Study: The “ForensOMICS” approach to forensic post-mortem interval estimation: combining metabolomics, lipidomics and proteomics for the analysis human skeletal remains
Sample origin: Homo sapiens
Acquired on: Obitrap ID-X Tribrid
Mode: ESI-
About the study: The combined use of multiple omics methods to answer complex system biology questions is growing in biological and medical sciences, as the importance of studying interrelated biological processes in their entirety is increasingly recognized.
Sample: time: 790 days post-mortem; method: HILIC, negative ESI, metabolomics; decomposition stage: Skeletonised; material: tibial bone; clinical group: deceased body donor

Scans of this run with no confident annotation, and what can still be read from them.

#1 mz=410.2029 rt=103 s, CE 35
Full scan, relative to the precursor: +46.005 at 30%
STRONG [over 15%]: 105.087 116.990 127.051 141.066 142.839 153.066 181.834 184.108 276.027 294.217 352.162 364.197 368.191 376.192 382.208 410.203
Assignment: Precursor loses CO to 382.208, C2H2O to 368.191, CH2O2 to 364.197.

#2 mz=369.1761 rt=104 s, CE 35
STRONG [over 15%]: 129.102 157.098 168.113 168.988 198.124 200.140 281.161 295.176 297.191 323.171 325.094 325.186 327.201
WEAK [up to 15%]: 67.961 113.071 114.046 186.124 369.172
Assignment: Precursor loses CH2O2 to 323.171. The spectrum may be mixed.

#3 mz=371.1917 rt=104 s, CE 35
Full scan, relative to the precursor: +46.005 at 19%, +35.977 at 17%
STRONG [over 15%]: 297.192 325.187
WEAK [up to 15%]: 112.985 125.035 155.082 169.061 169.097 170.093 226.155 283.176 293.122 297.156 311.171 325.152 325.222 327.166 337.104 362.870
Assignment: Precursor loses CH2O2 to 325.187, C2H2O3 to 297.192.

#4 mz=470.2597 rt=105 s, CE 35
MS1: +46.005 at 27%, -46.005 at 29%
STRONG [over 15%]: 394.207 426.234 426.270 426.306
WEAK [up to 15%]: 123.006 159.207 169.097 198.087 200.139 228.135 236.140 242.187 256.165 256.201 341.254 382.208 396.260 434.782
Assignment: Precursor loses CO2 to 426.270, C2H2O3 to 396.260.

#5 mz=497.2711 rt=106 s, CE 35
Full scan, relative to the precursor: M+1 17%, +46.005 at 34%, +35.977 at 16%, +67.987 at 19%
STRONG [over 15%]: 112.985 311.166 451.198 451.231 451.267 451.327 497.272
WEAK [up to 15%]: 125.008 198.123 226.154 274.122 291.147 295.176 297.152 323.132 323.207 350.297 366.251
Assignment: Precursor loses CH2O2 to 451.267, C2H6O to 451.231.

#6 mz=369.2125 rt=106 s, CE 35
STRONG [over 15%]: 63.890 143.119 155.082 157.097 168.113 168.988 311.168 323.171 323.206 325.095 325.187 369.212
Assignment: Tentative formulas, best first: C17H29N4O5- (78% of fragment height). Precursor loses CH2O2 to 323.206, C2H6O to 323.171. The spectrum may be mixed.

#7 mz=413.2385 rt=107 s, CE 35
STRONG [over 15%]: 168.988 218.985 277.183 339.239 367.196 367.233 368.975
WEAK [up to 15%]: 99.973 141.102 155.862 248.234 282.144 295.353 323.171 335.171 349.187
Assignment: Precursor loses CH2O2 to 367.233. The spectrum may be mixed.

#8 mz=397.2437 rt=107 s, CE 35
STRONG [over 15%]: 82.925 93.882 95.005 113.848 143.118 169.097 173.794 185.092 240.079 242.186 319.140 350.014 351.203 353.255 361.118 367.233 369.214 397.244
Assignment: Precursor loses C2H4 to 369.214, CH2O to 367.233, CO2 to 353.255, C2H6O to 351.203. The spectrum may be mixed.

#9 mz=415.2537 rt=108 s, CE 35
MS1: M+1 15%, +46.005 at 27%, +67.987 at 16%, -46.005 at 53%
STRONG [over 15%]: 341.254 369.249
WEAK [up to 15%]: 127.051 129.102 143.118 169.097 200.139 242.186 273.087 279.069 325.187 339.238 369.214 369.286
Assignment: Tentative formulas, best first: C19H35N4O6- (76% of fragment height). Precursor loses CH2O2 to 369.249, C2H6O to 369.214, C2H2O3 to 341.254.

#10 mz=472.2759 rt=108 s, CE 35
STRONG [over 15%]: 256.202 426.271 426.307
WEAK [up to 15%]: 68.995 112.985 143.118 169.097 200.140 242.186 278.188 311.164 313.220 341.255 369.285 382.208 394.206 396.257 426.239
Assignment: Ion formula probably C21H38N5O7-. This scan alone may not settle the call. The spectrum may be mixed.
Assigned peaks: 143.118 = C7H15N2O-; 169.097 = C8H13N2O2-; 200.140 = C9H18N3O2-; 242.186 = C12H24N3O2-; 256.202 = C13H26N3O2-; 341.255 = C17H33N4O3-; 369.285 = C19H37N4O3-; 382.208 = C17H28N5O5- (C4H10O2 lost); 394.206 = C18H28N5O5- (C3H10O2 lost); 426.271 = C20H36N5O5- (CH2O2 lost)

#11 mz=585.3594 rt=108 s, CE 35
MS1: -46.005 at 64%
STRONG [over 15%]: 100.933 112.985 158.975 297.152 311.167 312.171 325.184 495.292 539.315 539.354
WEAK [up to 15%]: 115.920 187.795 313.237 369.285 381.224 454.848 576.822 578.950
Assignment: Ion formula probably C31H53O10-. Another ion of the same compound would help confirm this.
Assigned peaks: 297.152 = C12H25O8-; 311.167 = C13H27O8-; 313.237 = C18H33O4-; 325.184 = C14H29O8-; 381.224 = C21H33O6-; 495.292 = C27H43O8- (C4H10O2 lost); 539.354 = C30H51O8- (CH2O2 lost)

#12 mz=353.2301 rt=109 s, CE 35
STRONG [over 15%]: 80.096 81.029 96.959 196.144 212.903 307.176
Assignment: Ion formula C20H33O5-; adduct and structure open. This scan alone may not settle the call. The spectrum may be mixed.

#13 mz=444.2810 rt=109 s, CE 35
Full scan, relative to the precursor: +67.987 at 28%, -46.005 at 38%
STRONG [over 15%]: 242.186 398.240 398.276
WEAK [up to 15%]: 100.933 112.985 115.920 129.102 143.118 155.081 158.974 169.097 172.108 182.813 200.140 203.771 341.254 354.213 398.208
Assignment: Ion formula probably C20H38N5O6-.
Assigned peaks: 143.118 = C7H15N2O-; 169.097 = C8H13N2O2-; 200.140 = C9H18N3O2-; 242.186 = C12H24N3O2-; 341.254 = C17H33N4O3-; 354.213 = C16H28N5O4- (C4H10O2 lost); 398.240 = C18H32N5O5- (C2H6O lost); 398.276 = C19H36N5O4- (CH2O2 lost)

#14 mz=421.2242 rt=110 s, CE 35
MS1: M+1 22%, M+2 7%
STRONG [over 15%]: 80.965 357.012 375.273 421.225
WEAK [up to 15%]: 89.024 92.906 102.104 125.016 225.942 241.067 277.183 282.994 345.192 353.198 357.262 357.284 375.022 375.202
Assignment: C20H37O7S-; most likely C20H38O7S as [M-H]-. No structure assigned.
Assigned peaks: 80.965 = HO3S-; 89.024 = C3H5O3-; 277.183 = C14H29O3S-; 357.262 = C20H37O5- (O2S lost); 421.225 = C20H37O7S- precursor
Candidates for C20H38O7S [M-H]-, with the chance of each: Docusate, CCCCC(CC)COC(=O)CC(C(=O)OCC(CC)CCCC)S(=O)(=O)O, p=26%; 1,4-dioctoxy-1,4-dioxobutane-2-sulfonic acid, CCCCCCCCOC(=O)CC(C(=O)OCCCCCCCC)S(=O)(=O)O, p=10%; 2,3-bis(2-ethylhexyl)-2-sulfobutanedioic acid, CCCCC(CC)CC(C(=O)O)C(CC(CC)CCCC)(C(=O)O)S(=O)(=O)O, p=8%; other, p=56%

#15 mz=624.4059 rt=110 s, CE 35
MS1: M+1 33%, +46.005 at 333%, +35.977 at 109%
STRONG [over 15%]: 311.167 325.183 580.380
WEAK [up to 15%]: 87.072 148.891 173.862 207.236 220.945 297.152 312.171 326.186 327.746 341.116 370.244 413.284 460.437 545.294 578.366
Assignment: C30H54N7O7-; most likely C30H55N7O7 as [M-H]-. No structure assigned. Class: Carboxylic acids and derivatives. Another ion of the same compound would help confirm this.
Assigned peaks: 297.152 = C8H21N6O6-; 311.167 = C9H23N6O6-; 325.183 = C10H25N6O6-; 370.244 = C17H32N5O4-; 460.437 = C28H54N5-; 578.366 = C28H48N7O6- (C2H6O lost); 580.380 = C28H50N7O6- (C2H4O lost)
